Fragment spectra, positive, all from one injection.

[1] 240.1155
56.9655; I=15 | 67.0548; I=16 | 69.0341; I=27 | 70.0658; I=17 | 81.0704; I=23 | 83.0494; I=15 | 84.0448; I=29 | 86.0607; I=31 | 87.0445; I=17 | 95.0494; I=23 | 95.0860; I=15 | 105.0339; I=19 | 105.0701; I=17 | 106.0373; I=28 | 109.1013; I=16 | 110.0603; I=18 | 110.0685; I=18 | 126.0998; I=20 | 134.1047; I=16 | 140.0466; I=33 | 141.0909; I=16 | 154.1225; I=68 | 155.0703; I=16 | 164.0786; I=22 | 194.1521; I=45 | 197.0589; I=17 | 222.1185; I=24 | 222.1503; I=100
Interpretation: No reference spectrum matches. Formula: undetermined. Low-mass fragments fit 109.1013 C8H13+, 105.0701 C8H9+, 95.0860 C7H11+, 86.0607 C4H8NO+, 84.0448 C4H6NO+, 81.0704 C6H9+, 70.0658 C4H8N+, 69.0341 C4H5O+, 67.0548 C5H7+. Possible markers: 84.0448 (glutamate or glutamine fragment), 70.0658 (proline immonium). Observed at 3.9 min.

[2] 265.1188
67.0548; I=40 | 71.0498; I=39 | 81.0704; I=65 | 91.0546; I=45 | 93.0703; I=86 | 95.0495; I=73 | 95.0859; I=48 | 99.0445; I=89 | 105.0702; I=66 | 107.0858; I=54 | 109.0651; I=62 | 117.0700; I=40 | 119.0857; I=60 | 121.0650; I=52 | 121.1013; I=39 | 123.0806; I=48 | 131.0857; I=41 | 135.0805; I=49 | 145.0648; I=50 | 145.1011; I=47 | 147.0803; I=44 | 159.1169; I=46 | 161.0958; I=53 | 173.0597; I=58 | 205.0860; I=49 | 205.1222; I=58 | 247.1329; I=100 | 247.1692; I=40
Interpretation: Ion formula C13H17N2O4+; adduct and structure open. Likely class: Carboxylic acids and derivatives. A better scan would help confirm this. Observed at 3.8 min.
Peaks:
  67.0548 C5H7+
  71.0498 C4H7O+
  81.0704 C6H9+
  91.0546 C7H7+
  93.0703 C7H9+
  95.0495 C6H7O+
  95.0859 C7H11+
  99.0445 C5H7O2+
  105.0702 C8H9+
  107.0858 C8H11+
  109.0651 C7H9O+
  117.0700 C9H9+
  119.0857 C9H11+
  121.0650 C8H9O+
  121.1013 C9H13+
  123.0806 C8H11O+
  131.0857 C10H11+
  135.0805 C9H11O+
  145.0648 C10H9O+
  145.1011 C11H13+
  147.0803 C10H11O+
  159.1169 C12H15+
  161.0958 C11H13O+
  173.0597 C11H9O2+ (loss of C2H8N2O2)
  205.0860 C12H13O3+ (loss of CH4N2O)

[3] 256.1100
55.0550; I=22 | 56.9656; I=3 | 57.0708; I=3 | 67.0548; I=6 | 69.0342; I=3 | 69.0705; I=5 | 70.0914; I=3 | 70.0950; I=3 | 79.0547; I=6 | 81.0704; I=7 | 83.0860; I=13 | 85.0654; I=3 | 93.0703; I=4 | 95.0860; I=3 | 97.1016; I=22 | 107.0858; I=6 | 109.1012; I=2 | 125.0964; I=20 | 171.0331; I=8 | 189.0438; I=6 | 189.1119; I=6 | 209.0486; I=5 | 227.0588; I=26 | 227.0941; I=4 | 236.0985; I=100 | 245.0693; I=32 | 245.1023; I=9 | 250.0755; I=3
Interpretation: Tentative composition C13H19ClNO2+. A better scan would help confirm this. Much of the strong signal is not assigned to this ion. Observed at 4.8 min.

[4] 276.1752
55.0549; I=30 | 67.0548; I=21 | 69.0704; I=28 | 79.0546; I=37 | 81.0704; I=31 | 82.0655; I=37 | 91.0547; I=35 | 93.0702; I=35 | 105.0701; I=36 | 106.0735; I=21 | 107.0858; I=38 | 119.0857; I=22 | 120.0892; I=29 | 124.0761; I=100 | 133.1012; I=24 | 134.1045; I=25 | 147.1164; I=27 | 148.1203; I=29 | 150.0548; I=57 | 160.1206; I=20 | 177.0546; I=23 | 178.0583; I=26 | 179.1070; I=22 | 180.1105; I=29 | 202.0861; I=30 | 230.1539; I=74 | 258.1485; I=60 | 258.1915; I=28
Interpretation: Tentative composition C20H22N+. A better scan would help confirm this. Observed at 5.0 min.

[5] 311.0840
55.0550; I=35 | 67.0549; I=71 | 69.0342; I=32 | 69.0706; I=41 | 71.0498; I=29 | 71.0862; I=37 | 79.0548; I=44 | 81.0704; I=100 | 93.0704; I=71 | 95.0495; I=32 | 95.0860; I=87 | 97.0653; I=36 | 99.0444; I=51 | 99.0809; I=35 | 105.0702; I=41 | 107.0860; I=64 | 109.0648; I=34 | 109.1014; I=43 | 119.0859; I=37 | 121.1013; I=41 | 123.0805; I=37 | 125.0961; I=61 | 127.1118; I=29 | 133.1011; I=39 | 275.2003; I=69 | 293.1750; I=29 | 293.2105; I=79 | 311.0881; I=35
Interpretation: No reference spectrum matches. Formula: undetermined. Low-mass fragments fit 119.0859 C9H11+, 109.1014 C8H13+, 107.0860 C8H11+, 105.0702 C8H9+, 95.0860 C7H11+, 93.0704 C7H9+, 81.0704 C6H9+, 79.0548 C6H7+, 71.0862 C5H11+, 71.0498 C4H7O+, 69.0706 C5H9+, 69.0342 C4H5O+, 67.0549 C5H7+, 55.0550 C4H7+. Observed at 5.7 min.

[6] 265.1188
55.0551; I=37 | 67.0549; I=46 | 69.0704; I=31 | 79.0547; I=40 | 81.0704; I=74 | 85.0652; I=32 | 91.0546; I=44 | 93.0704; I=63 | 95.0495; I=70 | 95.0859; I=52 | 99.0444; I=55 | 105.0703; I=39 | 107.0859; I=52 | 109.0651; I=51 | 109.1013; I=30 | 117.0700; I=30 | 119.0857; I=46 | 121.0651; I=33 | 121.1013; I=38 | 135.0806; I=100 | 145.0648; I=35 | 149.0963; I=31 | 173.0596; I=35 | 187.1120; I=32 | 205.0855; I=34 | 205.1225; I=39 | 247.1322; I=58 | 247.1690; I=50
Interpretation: Likely Phenylacetylglutamine, NC(=O)CCC(NC(=O)Cc1ccccc1)C(=O)O (C13H16N2O4, [M+H]+). Likely class: Carboxylic acids and derivatives. A better scan would help confirm this. Observed at 5.1 min.
Candidates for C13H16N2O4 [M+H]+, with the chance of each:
  Phenylacetylglutamine, NC(=O)CCC(NC(=O)Cc1ccccc1)C(=O)O 0.74
  other 0.26
Peaks:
  55.0551 C4H7+
  67.0549 C5H7+
  69.0704 C5H9+
  79.0547 C6H7+ from *c1ccccc1
  81.0704 C6H9+
  85.0652 C5H9O+
  91.0546 C7H7+ benzyl/tropylium
  93.0704 C7H9+ from *Cc1ccccc1
  95.0495 C6H7O+
  95.0859 C7H11+
  99.0444 C5H7O2+
  105.0703 C8H9+
  107.0859 C8H11+
  109.0651 C7H9O+
  109.1013 C8H13+
  117.0700 C9H9+
  119.0857 C9H11+
  121.0651 C8H9O+ from *C(=O)Cc1ccccc1
  121.1013 C9H13+
  135.0806 C9H11O+
  145.0648 C10H9O+
  149.0963 C10H13O+
  173.0596 C11H9O2+ (loss of C2H8N2O2)
  205.0855 C12H13O3+ (loss of CH4N2O)

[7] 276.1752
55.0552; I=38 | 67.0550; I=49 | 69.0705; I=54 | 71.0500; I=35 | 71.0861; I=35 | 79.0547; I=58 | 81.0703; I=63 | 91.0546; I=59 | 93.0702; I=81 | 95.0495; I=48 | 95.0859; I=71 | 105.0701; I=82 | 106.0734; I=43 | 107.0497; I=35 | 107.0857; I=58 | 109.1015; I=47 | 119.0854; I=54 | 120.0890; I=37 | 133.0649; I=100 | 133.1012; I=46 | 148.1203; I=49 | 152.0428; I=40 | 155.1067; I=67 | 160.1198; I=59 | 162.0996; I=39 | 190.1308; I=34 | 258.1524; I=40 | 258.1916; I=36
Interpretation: Tentative composition C20H22N+. A better scan would help confirm this. Observed at 5.4 min.
Peaks:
  55.0552 C4H7+
  67.0550 C5H7+
  69.0705 C5H9+
  71.0861 C5H11+
  79.0547 C6H7+
  81.0703 C6H9+
  91.0546 C7H7+
  93.0702 C7H9+
  95.0859 C7H11+
  105.0701 C8H9+
  107.0857 C8H11+
  109.1015 C8H13+
  119.0854 C9H11+
  133.1012 C10H13+

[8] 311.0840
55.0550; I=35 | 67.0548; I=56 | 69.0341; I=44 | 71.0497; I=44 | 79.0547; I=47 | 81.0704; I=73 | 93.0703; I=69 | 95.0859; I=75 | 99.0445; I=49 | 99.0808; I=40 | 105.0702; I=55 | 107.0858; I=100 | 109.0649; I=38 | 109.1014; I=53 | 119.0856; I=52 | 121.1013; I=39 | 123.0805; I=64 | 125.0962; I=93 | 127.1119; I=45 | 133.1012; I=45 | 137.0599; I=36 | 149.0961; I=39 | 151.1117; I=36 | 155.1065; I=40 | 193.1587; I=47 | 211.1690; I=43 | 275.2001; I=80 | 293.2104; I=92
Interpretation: [M+H]+ of C12H14N4O4S; a weak lead is Sulfadimethoxine, COc1cc(NS(=O)(=O)c2ccc(N)cc2)nc(OC)n1 or something close to it. A better scan would help confirm this. Observed at 4.6 min.
Candidates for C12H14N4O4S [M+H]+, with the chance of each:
  Sulfadimethoxine, COc1cc(NS(=O)(=O)c2ccc(N)cc2)nc(OC)n1 0.20
  Sulfadoxine, COc1ncnc(NS(=O)(=O)c2ccc(N)cc2)c1OC 0.06
  other 0.74
Peaks:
  55.0550 C4H7+
  67.0548 C5H7+
  69.0341 C4H5O+
  71.0497 C4H7O+
  79.0547 C6H7+
  81.0704 C6H9+
  93.0703 C7H9+
  95.0859 C7H11+
  99.0445 C5H7O2+
  99.0808 C6H11O+
  105.0702 C8H9+
  107.0858 C8H11+
  109.0649 C7H9O+
  109.1014 C8H13+
  119.0856 C9H11+
  121.1013 C9H13+
  123.0805 C8H11O+
  125.0962 C8H13O+
  133.1012 C10H13+
  137.0599 C8H9O2+
  149.0961 C10H13O+
  151.1117 C10H15O+
  155.1065 C9H15O2+

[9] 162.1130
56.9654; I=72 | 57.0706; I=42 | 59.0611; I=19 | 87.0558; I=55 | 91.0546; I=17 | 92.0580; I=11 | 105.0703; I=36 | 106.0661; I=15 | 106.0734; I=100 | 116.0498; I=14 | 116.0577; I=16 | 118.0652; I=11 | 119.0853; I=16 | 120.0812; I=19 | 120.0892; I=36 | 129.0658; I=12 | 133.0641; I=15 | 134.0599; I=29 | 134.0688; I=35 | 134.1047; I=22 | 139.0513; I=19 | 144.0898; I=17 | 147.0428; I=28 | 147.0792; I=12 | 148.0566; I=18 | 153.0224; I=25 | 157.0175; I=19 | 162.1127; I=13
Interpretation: Tentative composition C7H16NO3+. Much of the strong signal is not assigned to this ion. Observed at 3.9 min.

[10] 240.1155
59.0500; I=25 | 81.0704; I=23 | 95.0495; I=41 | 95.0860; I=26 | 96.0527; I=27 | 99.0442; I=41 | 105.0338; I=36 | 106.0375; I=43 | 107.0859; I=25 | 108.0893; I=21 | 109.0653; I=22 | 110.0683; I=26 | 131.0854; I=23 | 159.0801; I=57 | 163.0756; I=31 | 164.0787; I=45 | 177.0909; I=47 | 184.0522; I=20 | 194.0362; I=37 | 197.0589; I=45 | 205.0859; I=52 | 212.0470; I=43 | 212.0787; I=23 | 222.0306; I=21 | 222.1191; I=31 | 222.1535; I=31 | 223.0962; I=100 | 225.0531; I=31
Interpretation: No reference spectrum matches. Formula: undetermined. Losses from the precursor: C4H8 to 184.0522. Low-mass fragments fit 131.0854 C10H11+, 107.0859 C8H11+, 95.0860 C7H11+, 81.0704 C6H9+, 59.0500 C3H7O+. Observed at 3.4 min.

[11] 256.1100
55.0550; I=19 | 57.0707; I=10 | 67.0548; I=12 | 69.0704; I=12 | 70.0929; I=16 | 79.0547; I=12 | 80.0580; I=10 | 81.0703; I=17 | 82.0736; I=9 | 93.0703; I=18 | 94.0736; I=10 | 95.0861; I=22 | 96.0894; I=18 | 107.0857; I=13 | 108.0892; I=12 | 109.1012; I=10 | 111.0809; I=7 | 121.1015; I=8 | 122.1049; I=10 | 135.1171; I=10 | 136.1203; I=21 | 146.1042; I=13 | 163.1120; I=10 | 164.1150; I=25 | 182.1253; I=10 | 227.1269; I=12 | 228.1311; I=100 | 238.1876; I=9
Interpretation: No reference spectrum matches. Formula: undetermined. Low-mass fragments fit 135.1171 C10H15+, 121.1015 C9H13+, 109.1012 C8H13+, 107.0857 C8H11+, 95.0861 C7H11+, 93.0703 C7H9+, 81.0703 C6H9+, 79.0547 C6H7+, 69.0704 C5H9+, 67.0548 C5H7+, 57.0707 C4H9+, 55.0550 C4H7+. Observed at 5.4 min.

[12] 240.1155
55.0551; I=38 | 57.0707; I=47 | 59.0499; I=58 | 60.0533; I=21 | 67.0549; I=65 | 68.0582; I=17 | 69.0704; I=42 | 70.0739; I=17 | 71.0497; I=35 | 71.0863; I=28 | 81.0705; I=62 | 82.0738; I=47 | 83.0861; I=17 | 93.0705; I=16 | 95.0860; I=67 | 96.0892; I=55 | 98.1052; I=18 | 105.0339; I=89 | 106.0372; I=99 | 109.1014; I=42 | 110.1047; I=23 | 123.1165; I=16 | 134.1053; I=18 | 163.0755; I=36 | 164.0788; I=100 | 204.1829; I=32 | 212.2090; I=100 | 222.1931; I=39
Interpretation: Tentative composition C13H19ClNO+. A better scan would help confirm this. Observed at 5.4 min.

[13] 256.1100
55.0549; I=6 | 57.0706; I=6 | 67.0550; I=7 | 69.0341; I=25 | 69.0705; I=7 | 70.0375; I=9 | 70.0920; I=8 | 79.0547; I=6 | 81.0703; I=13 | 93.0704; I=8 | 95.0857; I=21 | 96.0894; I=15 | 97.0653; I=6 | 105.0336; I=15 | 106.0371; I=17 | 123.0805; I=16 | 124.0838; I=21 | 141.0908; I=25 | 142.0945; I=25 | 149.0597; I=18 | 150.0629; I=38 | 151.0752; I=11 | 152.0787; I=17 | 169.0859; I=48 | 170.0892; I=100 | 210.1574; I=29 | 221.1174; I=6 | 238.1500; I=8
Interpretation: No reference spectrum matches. Formula: undetermined. Low-mass fragments fit 95.0857 C7H11+, 93.0704 C7H9+, 81.0703 C6H9+, 79.0547 C6H7+, 69.0705 C5H9+, 69.0341 C4H5O+, 67.0550 C5H7+, 57.0706 C4H9+, 55.0549 C4H7+. Observed at 3.8 min.

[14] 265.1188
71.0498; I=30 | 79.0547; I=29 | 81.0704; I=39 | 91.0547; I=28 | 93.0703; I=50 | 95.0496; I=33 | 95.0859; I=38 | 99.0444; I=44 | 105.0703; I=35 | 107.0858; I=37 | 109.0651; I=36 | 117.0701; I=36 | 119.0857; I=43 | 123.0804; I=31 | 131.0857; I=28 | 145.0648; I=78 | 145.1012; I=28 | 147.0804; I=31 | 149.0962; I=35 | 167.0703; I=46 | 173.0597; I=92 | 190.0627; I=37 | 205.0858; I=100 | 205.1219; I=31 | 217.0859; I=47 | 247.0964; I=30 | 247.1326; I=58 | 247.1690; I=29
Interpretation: Tentative composition C13H17N2O4+. Observed at 4.6 min.
Peaks:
  71.0498 C4H7O+
  79.0547 C6H7+
  81.0704 C6H9+
  91.0547 C7H7+
  93.0703 C7H9+
  95.0496 C6H7O+
  95.0859 C7H11+
  99.0444 C5H7O2+
  105.0703 C8H9+
  107.0858 C8H11+
  109.0651 C7H9O+
  117.0701 C9H9+
  119.0857 C9H11+
  123.0804 C8H11O+
  131.0857 C10H11+
  145.0648 C10H9O+
  145.1012 C11H13+
  147.0804 C10H11O+
  149.0962 C10H13O+
  167.0703 C9H11O3+ (loss of C4H6N2O)
  173.0597 C11H9O2+ (loss of C2H8N2O2)
  190.0627 C11H10O3+•
  205.0858 C12H13O3+ (loss of CH4N2O)

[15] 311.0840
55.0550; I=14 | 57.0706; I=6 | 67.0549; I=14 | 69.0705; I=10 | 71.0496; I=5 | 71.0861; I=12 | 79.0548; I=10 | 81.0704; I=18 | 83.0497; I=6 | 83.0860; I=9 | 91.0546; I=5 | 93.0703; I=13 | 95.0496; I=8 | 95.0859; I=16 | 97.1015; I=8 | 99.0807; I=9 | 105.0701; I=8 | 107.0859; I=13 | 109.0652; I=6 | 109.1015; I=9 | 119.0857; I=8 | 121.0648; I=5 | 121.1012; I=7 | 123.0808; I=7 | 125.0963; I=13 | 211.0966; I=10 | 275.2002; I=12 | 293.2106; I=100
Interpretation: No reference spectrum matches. Formula: undetermined. Low-mass fragments fit 119.0857 C9H11+, 109.1015 C8H13+, 107.0859 C8H11+, 105.0701 C8H9+, 97.1015 C7H13+, 95.0859 C7H11+, 93.0703 C7H9+, 91.0546 C7H7+, 83.0860 C6H11+, 83.0497 C5H7O+, 81.0704 C6H9+, 79.0548 C6H7+, 71.0861 C5H11+, 69.0705 C5H9+, 67.0549 C5H7+, 57.0706 C4H9+, 55.0550 C4H7+. Observed at 6.2 min.

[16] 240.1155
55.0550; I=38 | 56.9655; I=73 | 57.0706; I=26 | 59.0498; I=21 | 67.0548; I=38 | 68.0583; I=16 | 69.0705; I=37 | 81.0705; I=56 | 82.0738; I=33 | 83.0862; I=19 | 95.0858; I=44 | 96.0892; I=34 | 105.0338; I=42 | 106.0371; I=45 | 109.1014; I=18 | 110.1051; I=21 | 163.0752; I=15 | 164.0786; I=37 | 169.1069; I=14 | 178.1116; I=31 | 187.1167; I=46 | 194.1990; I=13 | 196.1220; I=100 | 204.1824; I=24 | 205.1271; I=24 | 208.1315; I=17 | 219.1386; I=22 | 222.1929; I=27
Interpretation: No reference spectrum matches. Formula: undetermined. Low-mass fragments fit 109.1014 C8H13+, 95.0858 C7H11+, 83.0862 C6H11+, 81.0705 C6H9+, 69.0705 C5H9+, 67.0548 C5H7+, 59.0498 C3H7O+, 57.0706 C4H9+, 55.0550 C4H7+. Observed at 6.1 min.

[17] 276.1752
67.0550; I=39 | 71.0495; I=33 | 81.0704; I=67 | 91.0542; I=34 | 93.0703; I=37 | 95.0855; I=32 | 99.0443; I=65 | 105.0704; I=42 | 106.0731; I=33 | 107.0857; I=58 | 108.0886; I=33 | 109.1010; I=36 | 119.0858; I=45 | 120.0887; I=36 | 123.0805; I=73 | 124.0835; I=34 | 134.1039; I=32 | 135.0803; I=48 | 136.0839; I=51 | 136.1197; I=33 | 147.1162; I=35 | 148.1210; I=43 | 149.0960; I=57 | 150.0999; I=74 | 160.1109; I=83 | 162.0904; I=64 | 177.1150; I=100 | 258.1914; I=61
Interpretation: Tentative composition C20H22N+. The call may need more than this one scan. Observed at 3.8 min.

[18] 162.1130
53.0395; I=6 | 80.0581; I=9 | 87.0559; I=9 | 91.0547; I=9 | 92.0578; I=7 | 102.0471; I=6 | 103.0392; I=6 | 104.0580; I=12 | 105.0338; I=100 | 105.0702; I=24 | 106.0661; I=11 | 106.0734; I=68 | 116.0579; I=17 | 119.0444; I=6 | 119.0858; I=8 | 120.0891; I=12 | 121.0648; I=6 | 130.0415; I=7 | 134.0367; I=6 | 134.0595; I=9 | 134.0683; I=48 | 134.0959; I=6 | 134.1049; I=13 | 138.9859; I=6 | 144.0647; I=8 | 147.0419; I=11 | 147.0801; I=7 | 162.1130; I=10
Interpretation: Ion formula C7H16NO3+; adduct and structure open. A better scan would help confirm this. Much of the strong signal is not assigned to this ion. Observed at 4.5 min.

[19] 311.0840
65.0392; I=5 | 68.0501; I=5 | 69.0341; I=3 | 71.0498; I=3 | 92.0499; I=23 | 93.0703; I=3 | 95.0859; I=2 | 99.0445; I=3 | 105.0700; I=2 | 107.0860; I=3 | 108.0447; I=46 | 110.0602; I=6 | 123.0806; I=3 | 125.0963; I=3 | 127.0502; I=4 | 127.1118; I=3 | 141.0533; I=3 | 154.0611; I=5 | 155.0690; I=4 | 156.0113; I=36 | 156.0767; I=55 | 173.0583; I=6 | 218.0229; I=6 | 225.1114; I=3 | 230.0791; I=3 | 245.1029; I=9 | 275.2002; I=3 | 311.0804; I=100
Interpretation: [M+H]+ of C12H14N4O4S; probably Sulfadimethoxine, COc1cc(NS(=O)(=O)c2ccc(N)cc2)nc(OC)n1 or a near isomer. Observed at 3.9 min.
Candidates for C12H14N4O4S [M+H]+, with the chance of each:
  Sulfadimethoxine, COc1cc(NS(=O)(=O)c2ccc(N)cc2)nc(OC)n1 0.37
  Sulfadoxine, COc1ncnc(NS(=O)(=O)c2ccc(N)cc2)c1OC 0.11
  sulphamoprine, COc1cc(OC)nc(NS(=O)(=O)c2ccc(N)cc2)n1 0.04
  other 0.48
Peaks:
  65.0392 C5H5+
  68.0501 C4H6N+
  69.0341 C4H5O+
  71.0498 C4H7O+
  92.0499 C6H6N+
  93.0703 C7H9+
  99.0445 C5H7O2+
  105.0700 C8H9+
  107.0860 C8H11+
  108.0447 C6H6NO+
  110.0602 C6H8NO+
  123.0806 C8H11O+
  125.0963 C8H13O+
  127.0502 C5H7N2O2+
  154.0611 C6H8N3O2+
  156.0113 C6H6NO2S+
  156.0767 C6H10N3O2+
  173.0583 C9H7N3O+•
  218.0229 C6H8N3O4S+ (loss of C6H7N)
  245.1029 C12H13N4O2+ (loss of H2O2S)
  311.0804 precursor

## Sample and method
Source given for the study: chemicals
Instrument: Q Exactive Plus
Sample metadata: setting: Glass surface; material: phenylacetyl L-glutamine; time: 10080 min; dose: 10 uM
Project: Swabbing Project Massive Documents data
Accession: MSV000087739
